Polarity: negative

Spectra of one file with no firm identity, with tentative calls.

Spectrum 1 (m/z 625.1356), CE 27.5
>30%	109.030 [C6H5O2-]; 185.025; 295.062 [C17H11O5-]; 321.041; 339.051 [C18H11O7-]
10-30%	135.045 [C8H7O2-]; 179.035 [C9H7O4-]; 277.051 [C17H9O4-]; 293.046 [C17H9O5-]; 473.088 [C26H17O9-]
ID: Ion C34H25O12-, likely [M-H]- of C34H26O12; structure open. Estimated probability 0.87.

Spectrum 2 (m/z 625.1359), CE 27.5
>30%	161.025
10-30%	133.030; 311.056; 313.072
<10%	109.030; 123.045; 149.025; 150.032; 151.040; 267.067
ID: Candidate ion formulas, none certain: C34H25O12- 0.44. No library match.

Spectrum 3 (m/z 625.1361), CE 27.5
>30%	109.030 [C6H5O2-]; 135.045 [C8H7O2-]; 185.025; 293.046 [C17H9O5-]; 295.061 [C17H11O5-]; 311.056 [C17H11O6-]; 321.041
10-30%	267.067 [C16H11O4-]; 339.051 [C18H11O7-]; 473.088 [C26H17O9-]
ID: Ion C34H25O12-, likely [M-H]- of C34H26O12; structure open. Estimated probability 0.86.
